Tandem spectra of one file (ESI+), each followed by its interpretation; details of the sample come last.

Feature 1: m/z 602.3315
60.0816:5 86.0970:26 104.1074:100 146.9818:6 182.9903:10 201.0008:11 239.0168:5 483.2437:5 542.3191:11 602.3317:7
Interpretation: By mass alone: 104.1074 C5H14NO+, 86.0970 C5H12N+. Formula: undetermined. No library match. Collision energy 27.5.

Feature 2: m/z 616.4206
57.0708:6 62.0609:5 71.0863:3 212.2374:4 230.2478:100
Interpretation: Candidate ion formulas, none certain: C36H58NO7+ 0.61. Assuming C36H58NO7+: fragment formulas: 230.2478 C14H32NO+, 62.0609 C2H8NO+, 57.0708 C4H9+. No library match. Collision energy 27.5.

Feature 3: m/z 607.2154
106.9795:1 351.0932:1[C13H19O11+] 395.1093:4[C20H20NaO7+] 410.1333:8[C21H23NaO7+•] 607.2149:100[C31H36NaO11+ precursor]
Interpretation: Likely formula C31H36O11 ([M+Na]+, ion C31H36NaO11+). Class: Furanoid lignans. (p = 0.74). Collision energy 27.5.
Candidates for C31H36O11 [M+Na]+, with the chance of each: buddlenol B, COc1cc(C(O)C(CO)Oc2c(OC)cc(C3Oc4c(OC)cc(C=CCO)cc4C3CO)cc2OC)ccc1O: 0.30; Hedyotol C, COc1cc(C(O)C(CO)Oc2c(OC)cc(C3OCC4C(c5ccc(O)c(OC)c5)OCC34)cc2OC)ccc1O: 0.07; Ficusesquilignan A, COc1cc(C(O)C(CO)Oc2ccc(C3OCC4C(c5cc(OC)c(O)c(OC)c5)OCC34)cc2OC)ccc1O: 0.04; COc1ccc(C2OCC3C(c4cc(OC)c(OC(CO)C(O)c5ccc(O)c(OC)c5)c(OC)c4)OCC23)cc1O: 0.03; COc1cc(C2OCC3C(c4cc(OC)c(OC(CO)C(O)c5cccc(O)c5OC)c(OC)c4)OCC23)ccc1O: 0.03; something else: 0.53

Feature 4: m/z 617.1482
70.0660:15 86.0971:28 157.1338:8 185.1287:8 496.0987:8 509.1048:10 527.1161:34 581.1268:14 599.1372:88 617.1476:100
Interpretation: Precursor loses H2O to 599.1372, 2 H2O to 581.1268. By mass alone: 157.1338 C8H17N2O+, 86.0971 C5H12N+. Formula: undetermined. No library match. Collision energy 27.5.

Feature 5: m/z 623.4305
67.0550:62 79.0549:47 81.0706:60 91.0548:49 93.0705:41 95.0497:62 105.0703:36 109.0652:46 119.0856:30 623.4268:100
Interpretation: By mass alone: 119.0856 C9H11+, 109.0652 C7H9O+, 105.0703 C8H9+, 95.0497 C6H7O+, 93.0705 C7H9+, 91.0548 C7H7+. Formula: undetermined. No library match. Collision energy 27.5.

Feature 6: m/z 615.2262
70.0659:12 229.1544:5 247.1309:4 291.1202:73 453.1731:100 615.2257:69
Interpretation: Precursor loses C6H10O5 to 453.1731, C12H20O10 to 291.1202. Formula: undetermined. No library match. Collision energy 27.5.

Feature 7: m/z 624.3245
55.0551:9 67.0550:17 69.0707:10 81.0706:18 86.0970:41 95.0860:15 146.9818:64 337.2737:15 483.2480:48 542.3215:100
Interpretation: By mass alone: 95.0860 C7H11+, 86.0970 C5H12N+. Formula: undetermined. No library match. Collision energy 27.5.

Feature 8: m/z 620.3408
70.0659:51[C4H8N+] 84.0815:22[C5H10N+] 115.0870:8[C5H11N2O+] 120.0811:100[C8H10N+] 129.1025:15[C6H13N2O+] 130.0864:10[C6H12NO2+] 143.0818:6[C6H11N2O2+] 147.1129:13[C6H15N2O2+] 244.1656:24[C11H22N3O3+] 620.3404:93[C29H46N7O8+ precursor]
Interpretation: Likely formula C29H45N7O8 ([M+H]+, ion C29H46N7O8+). (p = 0.84). Collision energy 27.5.
Candidates, with the chance of each: CC(NC(=O)C(Cc1ccccc1)NC(=O)C(C)NC(=O)C(CCCCN)NC(=O)C1CCCN1C(=O)C(N)CO)C(=O)O as [M+H]+ (in silico): 0.08; CC(=O)NC(Cc1ccccc1)C(=O)NC(C(=O)N1CCCC1C(=O)N1CCCC1C(=O)NC(C(N)=O)C(C)O)C(C)O as [M+NH4]+: 0.03; something else: 0.89

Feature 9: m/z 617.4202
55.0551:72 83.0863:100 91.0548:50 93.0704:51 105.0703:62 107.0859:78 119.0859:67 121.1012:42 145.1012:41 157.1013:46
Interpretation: By mass alone: 157.1013 C12H13+, 145.1012 C11H13+, 121.1012 C9H13+, 119.0859 C9H11+, 107.0859 C8H11+, 105.0703 C8H9+, 93.0704 C7H9+, 91.0548 C7H7+. Formula: undetermined. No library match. Collision energy 27.5.

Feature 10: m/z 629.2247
439.1358:17 441.1931:40[C26H25N4O3+] 453.1539:18[C25H25O8+] 467.1718:22[C27H23N4O4+] 468.1784:21 496.1722:14[C25H26N3O8+] 541.2086:33[C30H29N4O6+ (C3H4O3 lost)] 569.2029:100[C31H29N4O7+ (C2H4O2 lost)] 597.1980:27[C32H29N4O8+ (CH4O lost)] 629.2235:68[C33H33N4O9+ precursor]
Interpretation: Tentative composition C33H33N4O9+. (p = 0.59). Collision energy 27.5.

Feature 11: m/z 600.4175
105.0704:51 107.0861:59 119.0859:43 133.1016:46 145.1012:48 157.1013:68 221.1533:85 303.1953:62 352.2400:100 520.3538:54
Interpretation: By mass alone: 157.1013 C12H13+, 145.1012 C11H13+, 133.1016 C10H13+, 119.0859 C9H11+, 107.0861 C8H11+, 105.0704 C8H9+. Formula: undetermined. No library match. Collision energy 27.5.

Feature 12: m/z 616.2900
58.9958:5[C2H3S+] 76.0223:9[C2H6NS+] 84.0450:10[C4H6NO+] 116.0167:6[C4H6NOS+] 323.1678:6[C18H27O3S+] 348.1991:9[C20H30NO2S+] 366.2095:18[C20H32NO3S+] 469.2366:100[C23H37N2O6S+] 541.2570:10[C26H41N2O8S+ (C2H5NO2 lost)] 616.2889:5[C28H46N3O10S+ precursor]
Interpretation: Likely formula C28H45N3O10S ([M+H]+, ion C28H46N3O10S+). Class: Carboxylic acids and derivatives. (p = 0.80). Collision energy 27.5.

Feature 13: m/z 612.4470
67.0550:98[C5H7+] 71.0499:40[C4H7O+] 79.0550:63[C6H7+] 81.0705:100[C6H9+] 91.0545:70[C7H7+] 93.0705:65[C7H9+] 105.0702:65[C8H9+] 133.1014:50[C10H13+] 501.3575:99[C31H49O5+] 527.3734:44[C33H51O5+ (CH11NO3 lost)]
Interpretation: Likely formula C34H58O8 ([M+NH4]+, ion C34H62NO8+). (p = 0.78). Collision energy 27.5.

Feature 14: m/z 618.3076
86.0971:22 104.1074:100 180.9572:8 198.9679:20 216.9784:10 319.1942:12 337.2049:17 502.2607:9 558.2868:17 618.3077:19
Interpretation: Precursor loses C2H4O2 to 558.2868. By mass alone: 104.1074 C5H14NO+, 86.0971 C5H12N+. Formula: undetermined. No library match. Collision energy 27.5.

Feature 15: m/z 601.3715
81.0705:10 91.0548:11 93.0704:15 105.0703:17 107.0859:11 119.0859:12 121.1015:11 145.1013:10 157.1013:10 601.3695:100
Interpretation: By mass alone: 157.1013 C12H13+, 145.1013 C11H13+, 121.1015 C9H13+, 119.0859 C9H11+, 107.0859 C8H11+, 105.0703 C8H9+, 93.0704 C7H9+, 91.0548 C7H7+, 81.0705 C6H9+. Candidate ion formulas, none certain: C33H54NaO8+ 0.15. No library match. Collision energy 27.5.

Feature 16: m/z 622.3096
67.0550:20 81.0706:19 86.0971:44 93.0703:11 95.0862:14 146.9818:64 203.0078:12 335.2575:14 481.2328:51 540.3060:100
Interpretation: By mass alone: 93.0703 C7H9+, 86.0971 C5H12N+. Formula: undetermined. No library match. Collision energy 27.5.

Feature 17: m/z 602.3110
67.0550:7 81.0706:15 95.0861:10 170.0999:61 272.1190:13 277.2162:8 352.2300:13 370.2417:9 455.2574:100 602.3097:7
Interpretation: By mass alone: 95.0861 C7H11+. Formula: undetermined. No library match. Collision energy 27.5.

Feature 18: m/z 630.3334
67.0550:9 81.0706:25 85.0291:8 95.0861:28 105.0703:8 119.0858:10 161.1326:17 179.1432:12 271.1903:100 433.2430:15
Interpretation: Candidate ion formulas, none certain: C27H52NO15+ 0.80. Top candidate: [M+NH4]+ of C27H48O15. Assuming C27H52NO15+: peaks explained: 433.2430 C21H37O9+, 271.1903 C15H27O4+, 179.1432 C12H19O+, 161.1326 C12H17+, 119.0858 C9H11+, 105.0703 C8H9+, 95.0861 C7H11+, 85.0291 C4H5O2+, 81.0706 C6H9+, 67.0550 C5H7+. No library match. Collision energy 27.5.

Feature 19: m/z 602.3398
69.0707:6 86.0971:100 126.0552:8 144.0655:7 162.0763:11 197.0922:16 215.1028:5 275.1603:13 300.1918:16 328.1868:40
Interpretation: By mass alone: 162.0763 C6H12NO4+, 144.0655 C6H10NO3+, 126.0552 C6H8NO2+, 86.0971 C5H12N+. Formula: undetermined. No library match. Collision energy 27.5.

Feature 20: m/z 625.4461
67.0550:55[C5H7+] 79.0549:35[C6H7+] 81.0705:53[C6H9+] 91.0548:30[C7H7+] 93.0704:38[C7H9+] 95.0860:37[C7H11+] 105.0702:32[C8H9+] 119.0858:29[C9H11+] 607.4355:43[C39H59O5+ (H2O lost)] 625.4465:100[C39H61O6+ precursor]
Interpretation: Tentative composition C39H61O6+. (p = 0.81). Collision energy 27.5.

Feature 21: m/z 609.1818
295.0602:100[C17H11O5+] 307.0602:58[C18H11O5+] 321.0756:46[C19H13O5+] 325.0706:58[C18H13O6+] 391.0811:45 409.0918:55 457.1130:38[C23H21O10+] 481.1131:74[C25H21O10+] 493.1126:46[C26H21O10+] 559.1443:49[C27H27O13+ (CH6O2 lost)]
Interpretation: [M+H]+ of C28H32O15; a weak lead is COc1c(C2OC(CO)C(O)C(O)C2O)c(O)c2c(=O)cc(-c3ccc(O)cc3)oc2c1C1OC(CO)C(O)C(O)C1O or something close to it. Class: Flavonoids. (p = 0.52). Collision energy 27.5.

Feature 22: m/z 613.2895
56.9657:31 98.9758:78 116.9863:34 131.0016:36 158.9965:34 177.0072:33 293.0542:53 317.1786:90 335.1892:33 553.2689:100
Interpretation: Precursor loses C2H4O2 to 553.2689. Formula: undetermined. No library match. Collision energy 27.5.

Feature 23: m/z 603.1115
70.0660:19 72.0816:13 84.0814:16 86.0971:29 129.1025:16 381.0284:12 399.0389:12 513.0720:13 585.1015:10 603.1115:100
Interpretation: Precursor loses H2O to 585.1015. By mass alone: 129.1025 C6H13N2O+, 86.0971 C5H12N+, 84.0814 C5H10N+. Formula: undetermined. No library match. Collision energy 27.5.

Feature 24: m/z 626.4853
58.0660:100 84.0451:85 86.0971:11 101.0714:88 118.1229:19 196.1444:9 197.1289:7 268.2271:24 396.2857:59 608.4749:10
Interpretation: Precursor loses H2O to 608.4749. By mass alone: 118.1229 C6H16NO+, 101.0714 C4H9N2O+, 86.0971 C5H12N+, 84.0451 C4H6NO+. Formula: undetermined. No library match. Collision energy 27.5.

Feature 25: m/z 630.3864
70.0659:100[C4H8N+] 86.0971:34[C5H12N+] 120.0810:31[C8H10N+] 217.1336:23[C13H17N2O+] 245.1286:24[C14H17N2O2+] 279.1703:8[C15H23N2O3+] 376.2231:53[C20H30N3O4+] 489.3078:3
Interpretation: Tentative composition C33H52N5O7+. (p = 0.70). Collision energy 27.5.

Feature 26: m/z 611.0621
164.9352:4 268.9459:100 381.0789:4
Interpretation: Reads as inorganic or metal-containing ion. (p = 0.80). Collision energy 27.5.

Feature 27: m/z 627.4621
67.0550:100[C5H7+] 79.0549:77[C6H7+] 81.0706:84[C6H9+] 91.0548:66[C7H7+] 93.0704:66[C7H9+] 95.0861:62[C7H11+] 105.0703:53[C8H9+] 107.0859:52[C8H11+] 275.2007:45[C18H27O2+] 627.4623:70[C39H63O6+ precursor]
Interpretation: Tentative composition C39H63O6+. Collision energy 27.5.

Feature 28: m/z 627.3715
70.0659:100[C4H8N+] 72.0815:31[C4H10N+] 86.0970:15[C5H12N+] 127.0867:19[C6H11N2O+] 129.1024:9[C6H13N2O+] 155.0815:66[C7H11N2O2+] 226.1549:12[C11H20N3O2+] 254.1499:21[C12H20N3O3+] 385.2444:68 496.2768:7[C23H38N5O7+]
Interpretation: Tentative composition C29H51N6O9+. (p = 0.59). Collision energy 27.5.

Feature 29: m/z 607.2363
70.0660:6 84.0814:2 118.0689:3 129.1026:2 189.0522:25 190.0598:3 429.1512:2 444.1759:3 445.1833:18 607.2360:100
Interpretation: Precursor loses C6H10O5 to 445.1833. By mass alone: 129.1026 C6H13N2O+, 84.0814 C5H10N+. Formula: undetermined. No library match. Collision energy 27.5.

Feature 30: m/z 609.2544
81.0341:3 85.0291:3 91.0547:20[C7H7+] 119.0494:29[C8H7O+] 147.0440:24[C9H7O2+] 175.0391:46[C10H7O3+] 207.0652:100[C11H11O4+] 351.1075:4[C17H19O8+] 369.1181:7[C17H21O9+]
Interpretation: Likely formula C30H40O13 ([M+H]+, ion C30H41O13+). (p = 0.74). Collision energy 27.5.

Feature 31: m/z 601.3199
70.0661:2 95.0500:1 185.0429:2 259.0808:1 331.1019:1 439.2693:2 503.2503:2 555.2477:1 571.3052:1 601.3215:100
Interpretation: Formula: undetermined. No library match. Collision energy 27.5.

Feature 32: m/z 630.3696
69.0707:37[C5H9+] 81.0706:30[C6H9+] 83.0862:27[C6H11+] 95.0861:28[C7H11+] 97.1017:32[C7H13+] 217.1952:26[C16H25+] 235.2057:32[C16H27O+] 253.2163:92[C16H29O2+] 271.2268:100[C16H31O3+] 289.2373:23[C16H33O4+]
Interpretation: [M+NH4]+ of C28H52O14; a weak lead is O=C(O)CCCCCCCCCCCCCC(O)COC1OC(CO)C(OC2OC(CO)C(O)C(O)C2O)C(O)C1O or something close to it. (p = 0.50). Collision energy 27.5.

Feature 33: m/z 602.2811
107.0496:6[C7H7O+] 131.0492:6[C9H7O+] 133.0649:5[C9H9O+] 161.0598:6[C10H9O2+] 163.0754:12[C10H11O2+] 167.0703:100[C9H11O3+] 193.0860:17[C11H13O3+] 355.1539:13 387.1800:15 405.1907:31[C22H29O7+]
Interpretation: [M+NH4]+ of C28H40O13; a weak lead is COc1cc(CC(CO)C(COC2OC(CO)C(O)C(O)C2O)Cc2cc(OC)c(O)c(OC)c2)cc(OC)c1O or something close to it. Class: Lignan glycosides. (p = 0.51). Collision energy 27.5.
Candidates for C28H40O13 [M+NH4]+, with the chance of each: COc1cc(CC(CO)C(COC2OC(CO)C(O)C(O)C2O)Cc2cc(OC)c(O)c(OC)c2)cc(OC)c1O: 0.23; COCC(Cc1cc(OC)c(O)c(OC)c1)C(COC1OC(CO)C(O)C(O)C1O)Cc1cc(O)c(O)c(OC)c1: 0.04; COc1cc(CC(CO)C(CO)Cc2cc(OC)c(OC3OC(CO)C(O)C(O)C3O)c(OC)c2)cc(OC)c1O: 0.03; something else: 0.70

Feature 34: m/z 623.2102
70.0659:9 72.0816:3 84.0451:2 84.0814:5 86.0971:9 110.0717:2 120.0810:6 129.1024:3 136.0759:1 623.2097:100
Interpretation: By mass alone: 136.0759 C8H10NO+, 129.1024 C6H13N2O+, 120.0810 C8H10N+, 110.0717 C5H8N3+, 86.0971 C5H12N+, 84.0814 C5H10N+. Formula: undetermined. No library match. Collision energy 27.5.

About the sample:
Source given for the study: Pinellia ternata
MS platform: Q Exactive
Dataset: Reference metabolome of Pinellia ternata, several tissues, redundant spectra removed
